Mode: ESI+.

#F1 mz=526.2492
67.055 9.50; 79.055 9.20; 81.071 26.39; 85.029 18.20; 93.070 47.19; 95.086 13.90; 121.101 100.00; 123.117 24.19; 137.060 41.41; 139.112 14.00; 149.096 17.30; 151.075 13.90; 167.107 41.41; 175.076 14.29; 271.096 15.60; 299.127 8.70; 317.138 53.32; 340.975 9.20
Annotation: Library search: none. Formula: undetermined. Fragments with one fitting formula: 149.096 C10H13O+, 139.112 C9H15O+, 137.060 C8H9O2+, 123.117 C9H15+, 121.101 C9H13+, 93.070 C7H9+, 85.029 C4H5O2+. Energy setting: 27.5.

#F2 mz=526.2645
81.070 20.50 "C6H9+"; 93.070 16.80 "C7H9+"; 95.086 19.90 "C7H11+"; 107.086 18.99 "C8H11+"; 109.101 14.60 "C8H13+"; 111.044 26.29 "C6H7O2+"; 120.081 72.80; 135.117 48.90 "C10H15+"; 137.060 11.50 "C8H9O2+"; 137.096 17.80 "C9H13O+"; 139.112 14.00 "C9H15O+"; 153.128 18.80 "C10H17O+"; 157.123 22.09 "C9H17O2+"; 163.112 54.79 "C11H15O+"; 166.086 100.00 "C9H12NO2+"; 181.122 19.40 "C11H17O2+"; 199.133 54.39 "C11H19O3+"; 364.212 14.20 "C20H30NO5+"
Annotation: Best ion formula, uncertain: C26H40NO10+. Energy setting: 27.5.

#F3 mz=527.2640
53.039 16.39 "C4H5+"; 57.071 21.40 "C4H9+"; 67.055 6.10 "C5H7+"; 69.071 5.90 "C5H9+"; 79.055 6.70 "C6H7+"; 81.034 34.30 "C5H5O+"; 91.055 16.20 "C7H7+"; 97.028 5.80 "C5H5O2+"; 105.071 7.90 "C8H9+"; 107.050 6.30 "C7H7O+"; 117.070 6.40 "C9H9+"; 163.075 6.20 "C10H11O2+"; 175.112 10.20 "C12H15O+"; 203.107 8.00 "C13H15O2+"; 217.123 15.70 "C14H17O2+"; 247.133 8.50 "C15H19O3+"; 263.128 100.00 "C15H19O4+"; 465.435 5.30
Annotation: Best ion formula, uncertain: C30H39O8+. Energy setting: 27.5.

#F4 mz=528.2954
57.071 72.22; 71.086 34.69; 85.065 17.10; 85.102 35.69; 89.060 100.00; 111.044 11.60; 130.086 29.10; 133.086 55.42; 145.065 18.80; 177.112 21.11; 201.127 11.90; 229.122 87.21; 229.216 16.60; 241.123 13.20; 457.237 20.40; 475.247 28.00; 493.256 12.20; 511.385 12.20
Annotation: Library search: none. Formula: undetermined. Fragments with one fitting formula: 133.086 C6H13O3+, 130.086 C6H12NO2+, 111.044 C6H7O2+, 89.060 C4H9O2+, 85.102 C6H13+, 85.065 C5H9O+. Energy setting: 27.5.

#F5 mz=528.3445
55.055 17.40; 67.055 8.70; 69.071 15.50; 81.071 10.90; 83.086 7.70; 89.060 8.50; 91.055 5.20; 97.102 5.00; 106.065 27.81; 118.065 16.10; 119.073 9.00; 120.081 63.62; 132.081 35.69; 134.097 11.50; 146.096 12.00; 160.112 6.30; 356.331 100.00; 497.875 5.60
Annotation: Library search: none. Ranked ion formulas (unconfirmed): C28H51NO6P+ (score 0.37, explains 75%). Fragments with one fitting formula: 160.112 C11H14N+, 146.096 C10H12N+, 134.097 C9H12N+, 132.081 C9H10N+, 120.081 C8H10N+, 118.065 C8H8N+, 106.065 C7H8N+, 91.055 C7H7+, 89.060 C4H9O2+, 83.086 C6H11+. Energy setting: 27.5.

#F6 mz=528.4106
57.071 33.69 "C4H9+"; 71.086 31.59 "C5H11+"; 73.065 7.00 "C4H9O+"; 83.086 4.50 "C6H11+"; 85.102 25.39 "C6H13+"; 87.045 6.40 "C4H7O2+"; 89.060 100.00 "C4H9O2+"; 99.117 3.70; 117.091 7.90 "C6H13O2+"; 130.086 14.20; 133.086 49.00 "C6H13O3+"; 177.112 18.80 "C8H17O4+"; 221.137 3.70; 226.217 6.40 "C14H28NO+"; 229.216 12.60 "C14H29O2+"; 273.242 4.00 "C16H33O3+"; 511.383 11.00; 528.417 4.30 "C26H58NO9+ precursor"
Annotation: Likely CCCCCCCCCCOCCOCCOCCOCCOCCOCCOCCOCCO or a close isomer (C26H54O9, [M+NH4]+). Energy setting: 27.5.
Chance of each structure for C26H54O9 [M+NH4]+: CCCCCCCCCCOCCOCCOCCOCCOCCOCCOCCOCCO (0.71); something else (0.29)

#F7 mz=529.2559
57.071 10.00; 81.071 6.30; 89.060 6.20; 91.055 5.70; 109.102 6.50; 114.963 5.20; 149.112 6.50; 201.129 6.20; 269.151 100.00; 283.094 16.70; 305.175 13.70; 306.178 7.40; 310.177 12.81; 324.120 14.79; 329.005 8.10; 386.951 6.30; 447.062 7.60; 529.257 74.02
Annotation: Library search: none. Formula: undetermined. Fragments with one fitting formula: 109.102 C8H13+, 89.060 C4H9O2+. Energy setting: 27.5.

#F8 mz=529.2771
70.066 100.00 "C4H8N+"; 86.097 6.10 "C5H12N+"; 125.071 7.40 "C6H9N2O+"; 127.087 10.80 "C6H11N2O+"; 144.081 4.00 "C10H10N+"; 155.082 7.20 "C7H11N2O2+"; 159.092 16.30 "C10H11N2+"; 245.093 5.70 "C13H13N2O3+"; 256.144 7.10 "C15H18N3O+"; 262.119 4.10 "C13H16N3O3+"; 284.141 5.10; 359.172 19.60 "C18H23N4O4+"; 416.191 3.90; 426.247 4.80; 529.270 4.40
Annotation: Best ion formula, uncertain: C26H37N6O6+. Energy setting: 27.5.

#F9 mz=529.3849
55.055 4.40 "C4H7+"; 58.066 100.00 "C3H8N+"; 67.055 3.10; 81.070 20.10 "C6H9+"; 83.050 4.00 "C5H7O+"; 83.086 11.10 "C6H11+"; 84.081 7.60 "C5H10N+"; 123.117 16.70 "C9H15+"; 140.143 24.40 "C9H18N+"; 342.264 6.30 "C19H36NO4+"; 482.384 7.30; 529.385 38.21 "C28H53N2O7+ precursor"
Annotation: Ion C28H53N2O7+, likely [M+H]+ of C28H52N2O7; structure open. Energy setting: 27.5.

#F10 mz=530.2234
67.055 3.70; 79.055 14.20 "C6H7+"; 81.070 8.10 "C6H9+"; 83.050 5.50 "C5H7O+"; 91.055 6.60 "C7H7+"; 93.070 5.80 "C7H9+"; 95.050 4.40 "C6H7O+"; 95.086 7.30 "C7H11+"; 97.065 4.60 "C6H9O+"; 117.070 5.20 "C9H9+"; 121.065 6.10 "C8H9O+"; 123.080 3.70; 125.060 3.50; 131.086 3.80; 149.096 10.90 "C10H13O+"; 201.128 3.10; 205.086 4.20 "C12H13O3+"; 247.133 100.00 "C15H19O3+"
Annotation: Ion C24H36NO12+, likely [M+NH4]+ of C24H32O12; structure open. Energy setting: 27.5.

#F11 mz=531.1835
53.961 1.80; 63.928 1.90; 78.044 2.30; 85.096 2.80; 89.116 2.30; 105.049 2.30; 105.069 2.90 "C8H9+"; 189.052 18.01 "C9H10NaO3+"; 190.061 4.40 "C9H11NaO3+•"; 207.159 2.40 "C10H23O4+"; 346.074 2.60; 352.112 2.90; 369.131 8.80 "C19H22NaO6+"; 531.183 100.00 "C25H32NaO11+ precursor"
Annotation: Best ion formula, uncertain: C25H32NaO11+. Energy setting: 27.5.

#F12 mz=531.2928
91.055 10.50 "C7H7+"; 107.086 8.50 "C8H11+"; 202.091 9.80; 223.244 8.40; 367.246 17.00 "C19H36NaO5+"; 531.292 100.00 "C28H44NaO8+ precursor"
Annotation: Best ion formula, uncertain: C28H44NaO8+. Energy setting: 27.5.

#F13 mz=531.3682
55.055 22.89 "C4H7+"; 67.055 100.00 "C5H7+"; 69.071 28.13 "C5H9+"; 79.055 66.28 "C6H7+"; 81.071 86.66 "C6H9+"; 91.055 65.32 "C7H7+"; 93.070 97.58 "C7H9+"; 95.050 17.21 "C6H7O+"; 95.086 47.94 "C7H11+"; 105.070 34.52 "C8H9+"; 107.086 32.79 "C8H11+"; 121.102 31.96 "C9H13+"; 131.086 17.53 "C10H11+"; 133.101 25.45 "C10H13+"; 135.117 19.17 "C10H15+"; 147.117 25.05 "C11H15+"; 281.175 37.42 "C16H25O4+"; 513.358 54.71 "C32H49O5+ (H2O lost)"
Annotation: Ion C32H51O6+, likely [M+H]+ of C32H50O6; structure open. Energy setting: 27.5.

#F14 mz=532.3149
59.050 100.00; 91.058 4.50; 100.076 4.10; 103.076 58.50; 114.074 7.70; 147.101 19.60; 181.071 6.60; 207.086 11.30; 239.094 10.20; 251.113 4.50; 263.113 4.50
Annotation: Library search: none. Formula: undetermined. Fragments with one fitting formula: 147.101 C7H15O3+, 103.076 C5H11O2+. Energy setting: 27.5.

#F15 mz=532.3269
57.071 30.30 "C4H9+"; 67.055 16.80 "C5H7+"; 81.070 25.49 "C6H9+"; 85.065 12.10 "C5H9O+"; 91.055 55.42 "C7H7+"; 95.049 34.79 "C6H7O+"; 105.070 11.40 "C8H9+"; 109.065 11.30 "C7H9O+"; 109.101 11.70 "C8H13+"; 119.086 10.00 "C9H11+"; 131.086 19.80 "C10H11+"; 137.096 100.00 "C9H13O+"; 189.128 9.60 "C13H17O+"; 215.143 87.70 "C15H19O+"; 233.154 74.22 "C15H21O2+"; 283.152 11.50; 291.872 8.30; 423.138 8.00
Annotation: Best ion formula, uncertain: C30H46NO7+. Energy setting: 27.5.
Chance of each structure for C30H42O7 [M+NH4]+: Laulimalide, C=C1CC(C)CC2CC=CC(CC=CC(=O)OC(C(O)C=CC3CC(C)=CCO3)CC3OC3C(O)C1)O2 (0.14); Neolaulimalide, C=C1CC(C)CC2CC=CC(CC=CC(=O)OC(C=CC3CC(C)=CCO3)C(O)CC3OC3C(O)C1)O2 (0.10); CC=C(C)C(=O)OCC1(C)C(OC(=O)C(C)=CC)C(OC(=O)C(C)=CC)CC2(C)C3C(=O)CC(C)C2C31 (0.04); something else (0.72)

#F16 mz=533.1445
89.039 14.00 "C7H5+"; 107.049 5.30 "C7H7O+"; 117.034 9.30 "C8H5O+"; 135.044 25.61 "C8H7O2+"; 137.060 14.79 "C8H9O2+"; 145.029 7.00 "C9H5O2+"; 151.040 4.80 "C8H7O3+"; 158.060 6.30; 163.039 100.00 "C9H7O3+"; 186.055 9.10; 247.257 4.20; 292.071 3.70; 297.111 3.80; 307.096 6.20 "C19H15O4+"; 325.108 9.10 "C19H17O5+"; 335.090 14.50; 337.108 12.10 "C20H17O5+"; 353.102 11.60 "C20H17O6+"
Annotation: Ion C29H25O10+, likely [M+H]+ of C29H24O10; structure open. Energy setting: 27.5.

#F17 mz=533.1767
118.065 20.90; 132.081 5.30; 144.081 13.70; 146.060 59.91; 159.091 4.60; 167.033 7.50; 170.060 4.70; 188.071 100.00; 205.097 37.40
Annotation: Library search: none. Formula: undetermined. Fragments with one fitting formula: 144.081 C10H10N+, 132.081 C9H10N+, 118.065 C8H8N+. Energy setting: 27.5.

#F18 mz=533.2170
91.055 15.80 "C7H7+"; 129.070 14.29 "C10H9+"; 137.059 65.48 "C8H9O2+"; 141.070 15.70 "C11H9+"; 151.039 11.50 "C8H7O3+"; 157.065 14.10 "C11H9O+"; 174.068 16.89 "C11H10O2+•"; 186.068 11.30 "C12H10O2+•"; 189.091 24.90 "C12H13O2+"; 201.091 29.49 "C13H13O2+"; 219.101 73.78 "C13H15O3+"; 267.102 13.31 "C17H15O3+"; 271.112 10.40 "C20H15O+"; 287.107 10.50 "C20H15O2+"; 299.106 14.20; 303.102 20.61 "C20H15O3+"; 313.121 12.00; 349.142 100.00
Annotation: Best ion formula, uncertain: C31H33O8+. Energy setting: 27.5.

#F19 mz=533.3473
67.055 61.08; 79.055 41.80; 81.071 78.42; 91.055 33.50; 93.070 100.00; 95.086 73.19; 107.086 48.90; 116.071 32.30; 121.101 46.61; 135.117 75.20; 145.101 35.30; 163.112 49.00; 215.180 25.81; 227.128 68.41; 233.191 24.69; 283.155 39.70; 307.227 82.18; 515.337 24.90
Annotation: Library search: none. Formula: undetermined. Mass differences fit H2O to 515.337. Fragments with one fitting formula: 163.112 C11H15O+, 145.101 C11H13+, 135.117 C10H15+, 121.101 C9H13+, 116.071 C5H10NO2+, 107.086 C8H11+, 95.086 C7H11+, 93.070 C7H9+, 91.055 C7H7+, 79.055 C6H7+. Energy setting: 27.5.

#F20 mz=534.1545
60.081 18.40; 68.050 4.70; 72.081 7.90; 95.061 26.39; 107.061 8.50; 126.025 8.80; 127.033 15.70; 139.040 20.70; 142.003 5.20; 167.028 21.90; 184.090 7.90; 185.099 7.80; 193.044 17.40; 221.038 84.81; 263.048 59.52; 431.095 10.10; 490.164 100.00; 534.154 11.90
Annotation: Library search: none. Formula: undetermined. Mass differences fit CO2 to 490.164. Fragments with one fitting formula: 107.061 C6H7N2+, 95.061 C5H7N2+, 72.081 C4H10N+. Energy setting: 27.5.

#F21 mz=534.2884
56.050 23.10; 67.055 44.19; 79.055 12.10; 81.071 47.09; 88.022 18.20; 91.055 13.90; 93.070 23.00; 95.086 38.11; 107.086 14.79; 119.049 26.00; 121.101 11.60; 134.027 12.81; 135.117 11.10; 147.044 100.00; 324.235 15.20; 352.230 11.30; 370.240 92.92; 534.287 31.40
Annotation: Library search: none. Formula: undetermined. Fragments with one fitting formula: 135.117 C10H15+, 121.101 C9H13+, 107.086 C8H11+, 95.086 C7H11+, 93.070 C7H9+, 91.055 C7H7+, 81.071 C6H9+. Energy setting: 27.5.

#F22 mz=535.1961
91.055 4.50 "C7H7+"; 94.042 5.00; 122.036 8.70; 131.050 6.70 "C9H7O+"; 137.060 100.00 "C8H9O2+"; 151.039 5.80 "C8H7O3+"; 161.060 4.50 "C10H9O2+"; 221.059 4.80; 234.068 4.50; 277.087 6.50 "C18H13O3+"; 305.082 4.70; 309.113 5.10 "C19H17O4+"; 337.107 15.30 "C20H17O5+"; 363.122 6.70 "C22H19O5+"; 427.154 5.40 "C27H23O5+"; 455.147 14.10; 469.164 9.10 "C29H25O6+ (CH6O3 lost)"; 487.174 16.39 "C29H27O7+ (CH4O2 lost)"
Annotation: Tentatively COc1cc(C2Oc3c(OC)cc(C4Oc5c(OC)cc(C=CC=O)cc5C4CO)cc3C2CO)ccc1O or a related isomer (C30H30O9, [M+H]+). Energy setting: 27.5.
Chance of each structure for C30H30O9 [M+H]+: COc1cc(C2Oc3c(OC)cc(C4Oc5c(OC)cc(C=CC=O)cc5C4CO)cc3C2CO)ccc1O (0.43); something else (0.57)

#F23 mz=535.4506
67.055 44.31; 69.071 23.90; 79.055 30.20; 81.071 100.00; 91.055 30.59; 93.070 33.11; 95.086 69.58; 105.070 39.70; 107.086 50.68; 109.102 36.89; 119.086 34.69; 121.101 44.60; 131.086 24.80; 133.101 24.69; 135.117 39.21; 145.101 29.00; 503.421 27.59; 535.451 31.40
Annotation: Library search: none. Formula: undetermined. Fragments with one fitting formula: 135.117 C10H15+, 133.101 C10H13+, 131.086 C10H11+, 121.101 C9H13+, 119.086 C9H11+, 109.102 C8H13+, 107.086 C8H11+, 105.070 C8H9+, 95.086 C7H11+, 93.070 C7H9+, 91.055 C7H7+, 79.055 C6H7+. Energy setting: 27.5.

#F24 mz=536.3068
60.045 100.00 "C2H6NO+"; 67.055 5.10 "C5H7+"; 70.066 20.20 "C4H8N+"; 81.034 5.40 "C5H5O+"; 81.070 3.60; 91.055 3.10; 93.070 3.40; 273.185 8.70 "C18H25O2+"; 291.194 10.20; 308.223 3.60; 465.249 4.00 "C25H37O8+ (H9NO3 lost)"; 500.283 5.60; 518.294 10.00
Annotation: Best ion formula, uncertain: C25H46NO11+. Energy setting: 27.5.

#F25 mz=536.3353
60.082 23.00 "C3H10N+"; 67.055 8.70 "C5H7+"; 71.074 9.60; 81.070 7.50 "C6H9+"; 86.097 62.99 "C5H12N+"; 93.071 4.20 "C7H9+"; 95.086 5.00 "C7H11+"; 104.107 100.00 "C5H14NO+"; 125.000 27.71 "C2H6O4P+"; 147.045 4.20 "C9H7O2+"; 163.039 4.30 "C9H7O3+"; 184.073 86.28 "C5H15NO4P+"; 500.313 3.50; 518.323 26.20 "C26H49NO7P+ (H2O lost)"
Annotation: Tentatively the lipid LPC 18:2;O (C26H50NO8P, [M+H]+). Energy setting: 27.5.

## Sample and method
Study organism: Ginkgo biloba
Instrument: Q Exactive
Project: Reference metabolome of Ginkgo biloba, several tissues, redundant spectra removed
